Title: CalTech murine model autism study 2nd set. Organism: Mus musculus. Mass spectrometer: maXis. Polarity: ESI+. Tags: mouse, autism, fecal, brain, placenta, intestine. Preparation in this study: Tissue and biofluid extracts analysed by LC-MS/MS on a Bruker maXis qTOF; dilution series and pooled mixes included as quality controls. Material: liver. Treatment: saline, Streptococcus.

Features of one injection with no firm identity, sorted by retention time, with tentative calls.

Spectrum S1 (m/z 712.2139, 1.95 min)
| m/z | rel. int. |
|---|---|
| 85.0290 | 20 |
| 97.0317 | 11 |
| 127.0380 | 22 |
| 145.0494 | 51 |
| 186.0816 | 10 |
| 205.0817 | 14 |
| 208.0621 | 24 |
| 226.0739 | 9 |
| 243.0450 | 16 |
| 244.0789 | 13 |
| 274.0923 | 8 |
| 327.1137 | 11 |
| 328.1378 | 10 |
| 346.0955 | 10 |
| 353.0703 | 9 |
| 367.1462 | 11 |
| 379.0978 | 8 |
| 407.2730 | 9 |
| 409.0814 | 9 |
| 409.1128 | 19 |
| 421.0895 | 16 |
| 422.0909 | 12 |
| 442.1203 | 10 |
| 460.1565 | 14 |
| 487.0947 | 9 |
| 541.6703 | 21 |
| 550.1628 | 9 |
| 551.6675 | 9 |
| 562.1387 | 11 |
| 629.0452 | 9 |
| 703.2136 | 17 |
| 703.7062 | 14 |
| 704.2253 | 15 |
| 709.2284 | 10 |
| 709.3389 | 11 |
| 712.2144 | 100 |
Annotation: Tentative composition C28H42NO18S+. (p = 0.55).
Peak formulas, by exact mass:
- 85.0290 C4H5O2+
- 145.0494 C6H9O4+
- 226.0739 C7H16NO5S+
- 244.0789 C14H14NOS+
- 274.0923 C11H16NO7+
- 327.1137 C15H21NO5S+•
- 328.1378 C19H22NO2S+
- 346.0955 C14H20NO7S+
- 379.0978 C25H15O4+
- 409.1128 C19H21O10+
- 442.1203 C15H24NO14+
- 460.1565 C20H28O12+•
- 487.0947 C16H23O17+
- 712.2144 precursor

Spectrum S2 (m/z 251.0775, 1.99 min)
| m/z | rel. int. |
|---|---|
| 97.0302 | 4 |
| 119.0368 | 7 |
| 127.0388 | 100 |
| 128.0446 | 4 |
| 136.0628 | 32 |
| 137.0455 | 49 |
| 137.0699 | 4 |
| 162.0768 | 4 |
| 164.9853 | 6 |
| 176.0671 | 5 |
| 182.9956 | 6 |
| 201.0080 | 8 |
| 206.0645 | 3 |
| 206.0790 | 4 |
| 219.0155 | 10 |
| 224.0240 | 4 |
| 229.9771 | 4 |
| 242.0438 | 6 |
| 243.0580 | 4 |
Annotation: Ranked ion formulas (unconfirmed): C10H11N4O4+, score 0.43.

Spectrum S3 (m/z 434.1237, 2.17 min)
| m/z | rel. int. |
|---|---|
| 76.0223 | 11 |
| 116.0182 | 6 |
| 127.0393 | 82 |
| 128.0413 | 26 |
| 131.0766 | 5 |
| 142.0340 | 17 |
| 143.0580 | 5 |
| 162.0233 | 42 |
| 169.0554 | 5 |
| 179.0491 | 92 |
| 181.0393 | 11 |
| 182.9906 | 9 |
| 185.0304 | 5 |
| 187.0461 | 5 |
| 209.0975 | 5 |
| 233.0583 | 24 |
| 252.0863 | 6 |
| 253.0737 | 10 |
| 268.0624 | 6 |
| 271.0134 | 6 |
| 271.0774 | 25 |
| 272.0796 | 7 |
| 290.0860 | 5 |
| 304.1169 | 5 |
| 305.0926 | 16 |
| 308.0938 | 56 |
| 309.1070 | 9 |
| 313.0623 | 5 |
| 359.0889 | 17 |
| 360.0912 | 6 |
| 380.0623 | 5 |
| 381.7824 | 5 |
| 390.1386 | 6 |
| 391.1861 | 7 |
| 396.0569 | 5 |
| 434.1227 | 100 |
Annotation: Tentative composition C16H24N3O9S+. Class: Carboxylic acids and derivatives. (p = 0.57).
Peak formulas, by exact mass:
- 76.0223 C2H6NS+
- 127.0393 C6H7O3+
- 142.0340 C2H8NO6+
- 185.0304 C4H9O8+
- 187.0461 C4H11O8+
- 209.0975 C15H13O+
- 252.0863 C12H14NO5+
- 268.0624 C15H10NO4+
- 271.0134 C7H11O9S+
- 271.0774 C7H15N2O9+
- 290.0860 C15H16NO3S+
- 305.0926 C12H19NO6S+•
- 434.1227 precursor

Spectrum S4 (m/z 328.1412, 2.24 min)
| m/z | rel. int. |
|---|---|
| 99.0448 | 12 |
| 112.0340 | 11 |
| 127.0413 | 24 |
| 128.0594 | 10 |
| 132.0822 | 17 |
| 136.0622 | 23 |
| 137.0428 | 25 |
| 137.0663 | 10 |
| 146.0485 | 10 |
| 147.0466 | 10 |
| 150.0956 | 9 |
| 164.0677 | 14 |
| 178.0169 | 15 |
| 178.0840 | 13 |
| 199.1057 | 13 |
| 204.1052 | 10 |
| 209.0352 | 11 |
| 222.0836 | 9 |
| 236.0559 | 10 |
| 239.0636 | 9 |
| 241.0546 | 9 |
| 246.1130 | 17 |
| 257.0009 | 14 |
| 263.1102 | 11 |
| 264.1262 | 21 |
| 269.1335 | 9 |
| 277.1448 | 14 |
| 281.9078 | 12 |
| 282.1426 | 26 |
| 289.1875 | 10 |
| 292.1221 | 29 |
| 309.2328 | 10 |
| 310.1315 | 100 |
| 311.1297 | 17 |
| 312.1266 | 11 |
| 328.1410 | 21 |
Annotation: Tentative composition C15H22NO7+. A better scan would help confirm this.

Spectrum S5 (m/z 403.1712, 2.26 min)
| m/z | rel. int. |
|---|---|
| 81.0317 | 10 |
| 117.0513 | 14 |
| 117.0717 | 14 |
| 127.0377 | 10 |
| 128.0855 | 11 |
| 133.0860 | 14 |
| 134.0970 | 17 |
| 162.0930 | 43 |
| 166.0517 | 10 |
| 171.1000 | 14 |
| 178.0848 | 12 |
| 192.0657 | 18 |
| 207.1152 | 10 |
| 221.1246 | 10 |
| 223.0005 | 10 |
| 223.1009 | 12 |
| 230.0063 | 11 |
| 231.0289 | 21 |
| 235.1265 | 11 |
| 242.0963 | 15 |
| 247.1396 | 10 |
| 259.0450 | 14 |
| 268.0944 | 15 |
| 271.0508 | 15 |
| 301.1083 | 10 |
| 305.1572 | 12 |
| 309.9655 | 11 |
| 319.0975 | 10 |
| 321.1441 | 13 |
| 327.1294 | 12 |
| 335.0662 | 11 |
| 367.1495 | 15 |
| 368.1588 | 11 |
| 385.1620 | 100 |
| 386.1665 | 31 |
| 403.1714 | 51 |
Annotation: Precursor loses H2O to 385.1620, 2 H2O to 367.1495. Small ions: 134.0970 C9H12N+.

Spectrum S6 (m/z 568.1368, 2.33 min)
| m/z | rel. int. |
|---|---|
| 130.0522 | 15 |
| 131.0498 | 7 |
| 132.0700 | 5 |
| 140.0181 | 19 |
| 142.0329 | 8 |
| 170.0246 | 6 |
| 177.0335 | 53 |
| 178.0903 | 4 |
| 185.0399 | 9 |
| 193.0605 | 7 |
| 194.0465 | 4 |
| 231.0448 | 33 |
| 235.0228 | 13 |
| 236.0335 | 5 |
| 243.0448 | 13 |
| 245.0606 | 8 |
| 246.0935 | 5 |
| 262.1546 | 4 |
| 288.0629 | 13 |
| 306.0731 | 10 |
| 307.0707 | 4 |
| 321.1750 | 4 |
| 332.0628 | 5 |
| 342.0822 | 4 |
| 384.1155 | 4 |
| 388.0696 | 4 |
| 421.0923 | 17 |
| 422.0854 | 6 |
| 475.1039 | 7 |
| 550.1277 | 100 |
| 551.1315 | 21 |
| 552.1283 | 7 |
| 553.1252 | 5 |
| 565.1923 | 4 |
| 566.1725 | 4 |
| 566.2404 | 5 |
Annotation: Precursor loses H2O to 550.1277. Ranked ion formulas (unconfirmed): C30H22N3O9+, score 0.41.

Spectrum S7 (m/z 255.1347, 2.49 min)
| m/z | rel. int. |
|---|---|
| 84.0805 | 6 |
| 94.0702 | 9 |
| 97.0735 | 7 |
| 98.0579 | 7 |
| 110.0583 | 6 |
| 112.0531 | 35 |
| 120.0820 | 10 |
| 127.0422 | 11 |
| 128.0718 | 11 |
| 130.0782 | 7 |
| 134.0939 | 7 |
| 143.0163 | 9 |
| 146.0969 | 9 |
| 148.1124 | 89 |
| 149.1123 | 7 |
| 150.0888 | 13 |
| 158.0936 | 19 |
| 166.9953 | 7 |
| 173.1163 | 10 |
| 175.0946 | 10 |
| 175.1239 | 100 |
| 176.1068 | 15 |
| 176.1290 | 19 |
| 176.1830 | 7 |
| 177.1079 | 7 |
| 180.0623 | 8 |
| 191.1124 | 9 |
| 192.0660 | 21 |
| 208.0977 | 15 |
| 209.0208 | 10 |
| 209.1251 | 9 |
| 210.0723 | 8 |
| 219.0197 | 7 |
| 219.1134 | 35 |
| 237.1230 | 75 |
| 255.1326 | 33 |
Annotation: [M+H]+ of C12H18N2O4; probably pyrraline, NC(CCCCn1c(C=O)ccc1CO)C(=O)O or a near isomer. Class: Carboxylic acids and derivatives. (p = 0.74).
Structure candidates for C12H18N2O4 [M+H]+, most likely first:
- pyrraline, NC(CCCCn1c(C=O)ccc1CO)C(=O)O, p=0.45
- COC(=O)C(N)CCCn1c(C=O)ccc1CO (in silico), p=0.03
- not listed, p=0.52
Peak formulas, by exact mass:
- 84.0805 C5H10N+
- 127.0422 C9H5N+•
- 128.0718 C6H10NO2+
- 146.0969 C10H12N+
- 148.1124 C10H14N+
- 175.1239 C11H15N2+
- 176.1068 C11H14NO+
- 192.0660 C10H10NO3+
- 208.0977 C11H14NO3+
- 219.1134 C12H15N2O2+
- 237.1230 C12H17N2O3+
- 255.1326 precursor

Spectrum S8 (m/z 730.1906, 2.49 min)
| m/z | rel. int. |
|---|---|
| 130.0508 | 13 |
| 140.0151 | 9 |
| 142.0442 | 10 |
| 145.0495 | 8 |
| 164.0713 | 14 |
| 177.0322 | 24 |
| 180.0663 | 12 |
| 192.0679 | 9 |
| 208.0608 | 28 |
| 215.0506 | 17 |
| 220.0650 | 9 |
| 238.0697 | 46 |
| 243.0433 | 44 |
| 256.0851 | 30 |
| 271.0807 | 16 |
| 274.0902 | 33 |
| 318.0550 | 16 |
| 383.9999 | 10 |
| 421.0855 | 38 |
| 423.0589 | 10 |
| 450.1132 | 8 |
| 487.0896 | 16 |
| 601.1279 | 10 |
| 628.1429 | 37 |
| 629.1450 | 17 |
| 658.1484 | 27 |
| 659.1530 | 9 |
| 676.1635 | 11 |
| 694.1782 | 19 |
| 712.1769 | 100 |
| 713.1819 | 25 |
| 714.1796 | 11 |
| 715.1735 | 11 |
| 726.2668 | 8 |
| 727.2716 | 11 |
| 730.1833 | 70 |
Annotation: Small ions: 130.0508 C5H8NO3+. Ranked ion formulas (unconfirmed): C34H37NO15P+, score 0.24.

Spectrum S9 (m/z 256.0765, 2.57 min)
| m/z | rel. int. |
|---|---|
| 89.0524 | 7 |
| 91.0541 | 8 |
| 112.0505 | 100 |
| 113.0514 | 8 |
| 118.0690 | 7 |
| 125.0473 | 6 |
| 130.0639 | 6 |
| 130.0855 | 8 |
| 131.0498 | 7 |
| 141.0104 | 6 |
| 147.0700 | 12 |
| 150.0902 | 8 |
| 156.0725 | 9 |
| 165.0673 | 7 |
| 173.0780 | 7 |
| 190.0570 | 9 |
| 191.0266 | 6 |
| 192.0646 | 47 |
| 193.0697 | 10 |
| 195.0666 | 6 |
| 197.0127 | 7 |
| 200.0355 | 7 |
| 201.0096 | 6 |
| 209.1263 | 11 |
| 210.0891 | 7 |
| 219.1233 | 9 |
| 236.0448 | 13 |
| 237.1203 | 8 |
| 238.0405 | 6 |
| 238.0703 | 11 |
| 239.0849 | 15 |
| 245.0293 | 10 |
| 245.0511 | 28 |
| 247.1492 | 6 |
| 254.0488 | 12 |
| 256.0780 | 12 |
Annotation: Small ions: 112.0505 C4H6N3O+, 91.0541 C7H7+.

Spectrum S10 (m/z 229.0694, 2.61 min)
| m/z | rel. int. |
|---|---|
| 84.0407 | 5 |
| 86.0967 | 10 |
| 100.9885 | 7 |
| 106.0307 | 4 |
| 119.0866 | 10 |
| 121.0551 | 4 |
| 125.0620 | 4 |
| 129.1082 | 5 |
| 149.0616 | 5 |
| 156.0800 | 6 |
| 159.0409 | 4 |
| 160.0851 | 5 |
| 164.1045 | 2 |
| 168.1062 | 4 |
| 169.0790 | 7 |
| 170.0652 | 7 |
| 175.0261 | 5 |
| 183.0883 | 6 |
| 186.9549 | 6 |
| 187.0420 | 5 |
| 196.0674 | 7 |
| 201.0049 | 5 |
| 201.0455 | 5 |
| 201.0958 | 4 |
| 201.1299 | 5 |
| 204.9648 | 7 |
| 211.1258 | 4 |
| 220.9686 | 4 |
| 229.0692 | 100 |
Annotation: Unassigned.

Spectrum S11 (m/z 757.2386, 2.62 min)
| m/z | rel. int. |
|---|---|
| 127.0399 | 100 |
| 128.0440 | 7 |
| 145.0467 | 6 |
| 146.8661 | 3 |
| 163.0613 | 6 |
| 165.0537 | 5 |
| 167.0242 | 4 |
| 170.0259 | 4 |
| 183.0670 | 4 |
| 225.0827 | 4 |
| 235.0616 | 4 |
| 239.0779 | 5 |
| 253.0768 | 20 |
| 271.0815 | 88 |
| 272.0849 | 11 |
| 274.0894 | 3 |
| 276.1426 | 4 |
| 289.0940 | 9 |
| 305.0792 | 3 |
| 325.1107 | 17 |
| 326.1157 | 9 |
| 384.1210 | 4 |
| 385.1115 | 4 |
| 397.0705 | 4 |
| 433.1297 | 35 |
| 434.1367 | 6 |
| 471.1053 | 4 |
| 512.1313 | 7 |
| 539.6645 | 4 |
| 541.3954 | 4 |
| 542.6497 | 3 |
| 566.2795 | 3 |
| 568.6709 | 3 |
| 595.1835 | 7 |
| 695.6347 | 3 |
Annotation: Precursor loses C12H20O10 to 433.1297. Small ions: 127.0399 C6H7O3+.

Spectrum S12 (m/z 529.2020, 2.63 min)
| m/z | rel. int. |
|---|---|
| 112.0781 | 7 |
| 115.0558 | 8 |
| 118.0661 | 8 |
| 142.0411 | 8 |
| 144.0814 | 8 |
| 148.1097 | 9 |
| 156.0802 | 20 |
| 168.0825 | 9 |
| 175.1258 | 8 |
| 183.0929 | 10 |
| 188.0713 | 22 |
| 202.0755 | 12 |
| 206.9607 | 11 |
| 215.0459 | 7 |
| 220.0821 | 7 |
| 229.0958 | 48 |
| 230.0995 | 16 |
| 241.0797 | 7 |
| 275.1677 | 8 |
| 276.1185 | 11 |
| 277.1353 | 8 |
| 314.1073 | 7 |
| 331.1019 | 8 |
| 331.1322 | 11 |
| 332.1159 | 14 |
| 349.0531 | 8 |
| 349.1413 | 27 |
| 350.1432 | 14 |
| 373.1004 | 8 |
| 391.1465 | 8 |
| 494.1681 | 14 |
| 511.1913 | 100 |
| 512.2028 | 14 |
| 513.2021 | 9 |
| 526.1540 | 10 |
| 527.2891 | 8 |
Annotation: C23H33N2O12+; most likely C23H32N2O12 as [M+H]+. No structure assigned. A better scan would help confirm this. (p = 0.90).
Structure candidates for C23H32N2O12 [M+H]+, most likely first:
- NC(Cc1c[nH]c2ccccc12)C(=O)OC1C(OC2(CO)OC(CO)C(O)C2O)OC(CO)C(O)C1O, p=0.11
- not listed, p=0.89
Peak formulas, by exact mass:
- 118.0661 C8H8N+
- 144.0814 C10H10N+
- 156.0802 C11H10N+
- 183.0929 C12H11N2+
- 188.0713 C11H10NO2+
- 215.0459 C11H7N2O3+
- 220.0821 C8H14NO6+
- 229.0958 C10H15NO5+•
- 277.1353 C18H17N2O+
- 314.1073 C10H20NO10+
- 331.1019 C14H19O9+
- 331.1322 C22H19O3+
- 332.1159 C20H16N2O3+•
- 349.0531 C11H13N2O11+
- 349.1413 C17H21N2O6+
- 494.1681 C23H28NO11+
- 511.1913 C23H31N2O11+
- 512.2028 C23H32N2O11+•

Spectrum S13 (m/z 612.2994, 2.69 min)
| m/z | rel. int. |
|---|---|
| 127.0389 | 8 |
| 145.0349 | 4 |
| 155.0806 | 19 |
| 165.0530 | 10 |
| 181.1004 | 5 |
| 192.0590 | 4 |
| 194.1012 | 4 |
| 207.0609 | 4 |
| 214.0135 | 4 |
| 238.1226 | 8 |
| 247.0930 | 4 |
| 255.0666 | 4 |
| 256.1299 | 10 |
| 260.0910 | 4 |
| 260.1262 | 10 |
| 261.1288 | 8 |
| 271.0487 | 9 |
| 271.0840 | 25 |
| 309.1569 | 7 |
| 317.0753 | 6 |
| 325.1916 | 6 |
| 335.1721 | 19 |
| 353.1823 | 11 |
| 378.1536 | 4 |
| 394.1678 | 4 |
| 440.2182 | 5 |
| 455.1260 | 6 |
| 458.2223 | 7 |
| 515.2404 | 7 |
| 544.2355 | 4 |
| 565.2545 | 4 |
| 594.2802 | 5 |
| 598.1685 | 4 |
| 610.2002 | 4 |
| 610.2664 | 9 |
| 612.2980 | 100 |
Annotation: Precursor loses C5H8 to 544.2355.

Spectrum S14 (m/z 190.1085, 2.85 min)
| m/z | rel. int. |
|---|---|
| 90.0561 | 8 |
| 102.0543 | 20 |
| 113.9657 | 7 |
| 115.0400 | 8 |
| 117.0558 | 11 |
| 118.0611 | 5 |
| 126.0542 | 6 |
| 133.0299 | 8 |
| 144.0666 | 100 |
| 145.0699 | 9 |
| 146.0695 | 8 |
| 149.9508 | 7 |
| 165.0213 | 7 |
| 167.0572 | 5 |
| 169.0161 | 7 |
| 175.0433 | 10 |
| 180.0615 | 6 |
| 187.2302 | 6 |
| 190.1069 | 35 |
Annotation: Precursor loses C2H6O to 144.0666. Small ions: 144.0666 C6H10NO3+, 115.0400 C5H7O3+.

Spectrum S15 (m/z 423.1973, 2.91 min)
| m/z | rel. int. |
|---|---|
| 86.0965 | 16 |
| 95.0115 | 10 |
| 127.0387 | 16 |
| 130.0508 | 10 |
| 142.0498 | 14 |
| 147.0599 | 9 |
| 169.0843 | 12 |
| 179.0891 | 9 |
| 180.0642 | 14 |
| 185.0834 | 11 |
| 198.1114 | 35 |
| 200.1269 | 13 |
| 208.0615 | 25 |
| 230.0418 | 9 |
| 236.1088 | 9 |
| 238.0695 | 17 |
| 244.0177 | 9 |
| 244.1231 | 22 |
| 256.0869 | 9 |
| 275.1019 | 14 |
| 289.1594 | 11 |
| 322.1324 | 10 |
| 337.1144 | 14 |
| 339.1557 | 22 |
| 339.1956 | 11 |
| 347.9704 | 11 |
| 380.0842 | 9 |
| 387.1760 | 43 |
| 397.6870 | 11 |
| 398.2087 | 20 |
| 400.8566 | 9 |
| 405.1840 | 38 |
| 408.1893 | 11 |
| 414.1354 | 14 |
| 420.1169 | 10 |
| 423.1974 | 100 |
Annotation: Precursor loses 2 H2O to 387.1760. Small ions: 142.0498 C6H8NO3+, 130.0508 C5H8NO3+, 86.0965 C5H12N+. Commonly read as 86.0965 (leucine or isoleucine immonium), though other structures fit.

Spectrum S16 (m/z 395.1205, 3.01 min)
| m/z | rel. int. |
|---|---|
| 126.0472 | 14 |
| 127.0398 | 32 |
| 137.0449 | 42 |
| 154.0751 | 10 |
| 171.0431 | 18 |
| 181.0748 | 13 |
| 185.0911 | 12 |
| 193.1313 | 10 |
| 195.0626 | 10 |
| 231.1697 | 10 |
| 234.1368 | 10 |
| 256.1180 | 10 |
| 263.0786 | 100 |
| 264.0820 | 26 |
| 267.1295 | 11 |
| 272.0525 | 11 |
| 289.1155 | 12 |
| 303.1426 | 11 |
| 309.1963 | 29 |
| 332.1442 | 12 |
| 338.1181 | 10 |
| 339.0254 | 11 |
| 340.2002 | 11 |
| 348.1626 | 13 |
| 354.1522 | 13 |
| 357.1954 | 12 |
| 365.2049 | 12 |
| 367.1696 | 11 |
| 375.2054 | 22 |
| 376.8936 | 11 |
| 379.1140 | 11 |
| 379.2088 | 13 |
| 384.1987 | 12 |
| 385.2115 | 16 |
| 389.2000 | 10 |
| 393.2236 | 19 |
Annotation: Precursor loses C5H8O4 to 263.0786. Small ions: 127.0398 C6H7O3+. Ranked ion formulas (unconfirmed): C16H19N4O8+, score 0.10.
